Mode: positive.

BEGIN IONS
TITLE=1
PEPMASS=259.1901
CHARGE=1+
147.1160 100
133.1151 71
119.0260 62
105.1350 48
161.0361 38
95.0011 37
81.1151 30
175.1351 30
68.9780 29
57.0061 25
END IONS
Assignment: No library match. Formula: undetermined. tR 43.7 min.

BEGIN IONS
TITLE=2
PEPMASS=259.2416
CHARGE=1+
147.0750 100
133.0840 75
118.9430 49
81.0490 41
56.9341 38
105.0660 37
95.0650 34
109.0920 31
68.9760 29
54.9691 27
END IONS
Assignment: The ion is C19H31+. A better scan would help confirm this. Some main peaks are unassigned, so the spectrum may be mixed. tR 43.6 min.

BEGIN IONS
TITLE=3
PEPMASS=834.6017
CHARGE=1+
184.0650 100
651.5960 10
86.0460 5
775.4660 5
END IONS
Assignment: The ion is C48H85NO8P+. Likely class: Glycerophospholipids. A better scan would help confirm this. tR 43.6 min.

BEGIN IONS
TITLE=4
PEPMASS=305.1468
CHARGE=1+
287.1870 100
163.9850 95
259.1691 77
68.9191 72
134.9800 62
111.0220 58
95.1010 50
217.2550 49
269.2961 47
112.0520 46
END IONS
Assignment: Tentative composition C14H22N2NaO4+. This ion alone may not settle the call. Some main peaks are unassigned, so the spectrum may be mixed. tR 43.6 min.

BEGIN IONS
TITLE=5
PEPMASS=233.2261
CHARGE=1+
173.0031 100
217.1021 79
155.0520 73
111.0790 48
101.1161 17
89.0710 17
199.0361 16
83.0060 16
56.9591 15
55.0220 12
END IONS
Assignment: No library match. Formula: undetermined. tR 43.7 min.

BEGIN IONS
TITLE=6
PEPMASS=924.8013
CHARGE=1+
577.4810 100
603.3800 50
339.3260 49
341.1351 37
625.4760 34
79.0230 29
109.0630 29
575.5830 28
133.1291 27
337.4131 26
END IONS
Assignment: The ion is C59H106NO6+. tR 43.6 min.

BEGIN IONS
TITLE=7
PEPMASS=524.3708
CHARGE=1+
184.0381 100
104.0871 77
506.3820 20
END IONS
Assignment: Tentative composition C26H55NO7P+. A better scan would help confirm this. tR 43.7 min.

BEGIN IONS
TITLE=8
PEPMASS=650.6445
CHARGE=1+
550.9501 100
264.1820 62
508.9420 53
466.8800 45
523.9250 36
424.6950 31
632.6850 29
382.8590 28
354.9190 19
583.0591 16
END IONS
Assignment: Reads as inorganic or metal-containing ion. tR 43.5 min.

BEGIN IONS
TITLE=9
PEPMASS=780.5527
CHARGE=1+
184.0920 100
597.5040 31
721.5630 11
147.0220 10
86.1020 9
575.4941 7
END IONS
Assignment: Tentative composition C44H79NO8P+. A better scan would help confirm this. Some main peaks are unassigned, so the spectrum may be mixed. tR 43.6 min.

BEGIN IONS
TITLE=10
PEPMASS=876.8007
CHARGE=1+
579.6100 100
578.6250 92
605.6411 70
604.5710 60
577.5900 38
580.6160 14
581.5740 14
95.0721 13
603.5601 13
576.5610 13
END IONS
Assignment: Tentative composition C55H106NO6+. tR 43.7 min.

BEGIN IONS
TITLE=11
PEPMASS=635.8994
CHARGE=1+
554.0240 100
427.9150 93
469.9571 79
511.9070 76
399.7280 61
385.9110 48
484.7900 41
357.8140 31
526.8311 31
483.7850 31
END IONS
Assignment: Reads as inorganic or metal-containing ion. tR 43.7 min.

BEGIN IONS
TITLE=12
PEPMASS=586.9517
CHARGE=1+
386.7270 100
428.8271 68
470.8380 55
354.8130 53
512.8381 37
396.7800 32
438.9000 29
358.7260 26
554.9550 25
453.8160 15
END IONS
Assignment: Reads as inorganic or metal-containing ion. tR 43.7 min.

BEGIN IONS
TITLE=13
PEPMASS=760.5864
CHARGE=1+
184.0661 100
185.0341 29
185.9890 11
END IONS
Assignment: The ion is C42H83NO8P+. A better scan would help confirm this. tR 43.6 min.

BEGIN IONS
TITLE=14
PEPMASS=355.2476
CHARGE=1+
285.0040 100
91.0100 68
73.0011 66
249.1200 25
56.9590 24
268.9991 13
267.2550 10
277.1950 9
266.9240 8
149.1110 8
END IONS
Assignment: Tentative composition C20H35O5+. This ion alone may not settle the call. Some main peaks are unassigned, so the spectrum may be mixed. tR 43.7 min.

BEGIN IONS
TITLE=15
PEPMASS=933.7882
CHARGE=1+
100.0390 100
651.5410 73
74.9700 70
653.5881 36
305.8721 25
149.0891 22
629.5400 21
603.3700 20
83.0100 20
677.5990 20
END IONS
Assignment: Tentative composition C59H106NaO6+. This ion alone may not settle the call. tR 43.6 min.

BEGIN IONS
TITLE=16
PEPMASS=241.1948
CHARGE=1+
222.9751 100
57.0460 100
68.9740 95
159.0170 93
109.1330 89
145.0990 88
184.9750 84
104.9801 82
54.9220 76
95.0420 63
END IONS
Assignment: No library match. Formula: undetermined. tR 43.7 min.

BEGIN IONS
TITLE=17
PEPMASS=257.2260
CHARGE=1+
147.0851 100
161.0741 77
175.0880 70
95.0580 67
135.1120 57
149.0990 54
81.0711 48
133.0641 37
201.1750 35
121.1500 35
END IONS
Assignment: The ion is C19H29+. A better scan would help confirm this. Some main peaks are unassigned, so the spectrum may be mixed. tR 43.6 min.

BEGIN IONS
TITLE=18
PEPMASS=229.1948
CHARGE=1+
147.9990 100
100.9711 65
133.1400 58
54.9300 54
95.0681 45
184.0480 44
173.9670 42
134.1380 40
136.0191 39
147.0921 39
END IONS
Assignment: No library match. Formula: undetermined. tR 43.7 min.

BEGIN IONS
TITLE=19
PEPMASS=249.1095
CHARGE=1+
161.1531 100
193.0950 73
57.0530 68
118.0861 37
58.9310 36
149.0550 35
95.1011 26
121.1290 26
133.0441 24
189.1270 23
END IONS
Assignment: The ion is C12H18NaO4+. This ion alone may not settle the call. Some main peaks are unassigned, so the spectrum may be mixed. tR 43.5 min.

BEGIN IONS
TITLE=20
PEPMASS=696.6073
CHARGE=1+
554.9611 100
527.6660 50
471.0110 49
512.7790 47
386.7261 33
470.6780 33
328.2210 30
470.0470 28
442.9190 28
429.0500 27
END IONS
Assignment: Reads as inorganic or metal-containing ion. tR 43.6 min.

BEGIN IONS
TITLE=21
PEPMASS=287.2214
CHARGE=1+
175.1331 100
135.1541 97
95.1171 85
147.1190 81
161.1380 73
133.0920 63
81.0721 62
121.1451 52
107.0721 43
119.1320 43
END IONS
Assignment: Tentative composition C16H31O4+. Some main peaks are unassigned, so the spectrum may be mixed. tR 43.7 min.

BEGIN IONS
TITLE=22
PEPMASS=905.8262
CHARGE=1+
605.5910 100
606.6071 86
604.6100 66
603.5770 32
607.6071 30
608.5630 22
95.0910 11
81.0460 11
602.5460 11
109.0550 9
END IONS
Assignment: Tentative composition C56H109N2O6+. This ion alone may not settle the call. tR 43.5 min.

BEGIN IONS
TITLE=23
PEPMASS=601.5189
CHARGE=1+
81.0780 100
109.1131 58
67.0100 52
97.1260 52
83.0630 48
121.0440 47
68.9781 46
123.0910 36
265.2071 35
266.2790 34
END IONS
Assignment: Tentative composition C39H69O4+. A better scan would help confirm this. Some main peaks are unassigned, so the spectrum may be mixed. tR 43.6 min.

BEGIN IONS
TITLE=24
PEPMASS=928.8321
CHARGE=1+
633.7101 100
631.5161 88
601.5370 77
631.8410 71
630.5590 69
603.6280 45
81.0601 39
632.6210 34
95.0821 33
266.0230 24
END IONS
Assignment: Tentative composition C59H110NO6+. tR 43.7 min.

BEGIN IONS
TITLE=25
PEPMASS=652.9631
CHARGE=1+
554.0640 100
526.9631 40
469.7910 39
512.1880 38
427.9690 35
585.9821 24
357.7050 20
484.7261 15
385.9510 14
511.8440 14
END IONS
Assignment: Reads as inorganic or metal-containing ion. tR 43.5 min.

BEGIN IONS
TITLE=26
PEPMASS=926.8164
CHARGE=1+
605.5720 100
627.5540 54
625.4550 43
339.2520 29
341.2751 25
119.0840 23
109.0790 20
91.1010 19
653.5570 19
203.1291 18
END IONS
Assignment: The ion is C59H108NO6+. tR 43.6 min.

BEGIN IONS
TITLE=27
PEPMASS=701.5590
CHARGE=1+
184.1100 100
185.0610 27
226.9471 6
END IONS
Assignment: Tentatively the lipid SM 34:2;O2 (C39H77N2O6P, [M+H]+). tR 43.7 min.
Peak assignments: 184.1100 C6H19NO3P+

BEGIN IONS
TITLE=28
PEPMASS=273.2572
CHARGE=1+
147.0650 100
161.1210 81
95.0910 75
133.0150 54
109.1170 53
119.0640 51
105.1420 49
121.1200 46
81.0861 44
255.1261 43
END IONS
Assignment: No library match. Formula: undetermined. tR 43.6 min.

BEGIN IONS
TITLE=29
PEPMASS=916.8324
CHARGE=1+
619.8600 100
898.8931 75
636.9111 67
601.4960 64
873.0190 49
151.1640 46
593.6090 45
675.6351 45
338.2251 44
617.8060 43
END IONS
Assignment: Tentative composition C58H110NO6+. Some main peaks are unassigned, so the spectrum may be mixed. tR 43.6 min.

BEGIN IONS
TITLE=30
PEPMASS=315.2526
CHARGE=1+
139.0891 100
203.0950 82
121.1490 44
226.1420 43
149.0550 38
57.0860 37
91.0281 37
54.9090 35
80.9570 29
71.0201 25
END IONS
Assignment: The ion is C18H35O4+. A better scan would help confirm this. Some main peaks are unassigned, so the spectrum may be mixed. tR 43.5 min.

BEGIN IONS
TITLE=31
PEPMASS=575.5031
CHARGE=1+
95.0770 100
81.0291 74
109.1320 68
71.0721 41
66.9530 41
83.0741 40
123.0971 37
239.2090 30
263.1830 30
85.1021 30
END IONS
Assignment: The ion is C37H67O4+. A better scan would help confirm this. tR 43.6 min.

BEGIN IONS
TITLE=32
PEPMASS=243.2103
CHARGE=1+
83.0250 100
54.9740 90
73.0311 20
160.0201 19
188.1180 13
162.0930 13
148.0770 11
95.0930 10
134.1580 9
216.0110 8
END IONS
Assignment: Tentative composition C18H27+. A better scan would help confirm this. Some main peaks are unassigned, so the spectrum may be mixed. tR 43.6 min.

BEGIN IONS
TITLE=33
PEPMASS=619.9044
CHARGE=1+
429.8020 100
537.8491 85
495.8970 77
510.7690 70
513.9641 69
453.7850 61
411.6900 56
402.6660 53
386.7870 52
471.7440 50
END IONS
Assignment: Reads as inorganic or metal-containing ion. tR 43.7 min.

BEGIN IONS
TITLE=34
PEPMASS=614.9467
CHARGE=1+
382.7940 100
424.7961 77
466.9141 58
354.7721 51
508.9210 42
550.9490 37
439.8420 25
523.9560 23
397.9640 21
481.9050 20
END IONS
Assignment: Reads as inorganic or metal-containing ion. tR 43.6 min.

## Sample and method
Organism: Homo sapiens
Mass spectrometer: Orbitrap Eclipse
Run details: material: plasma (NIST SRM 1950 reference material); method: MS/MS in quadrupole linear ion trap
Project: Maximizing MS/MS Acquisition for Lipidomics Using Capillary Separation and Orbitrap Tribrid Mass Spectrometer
Keywords: lipidomics, nanoLC, tribrid instrument
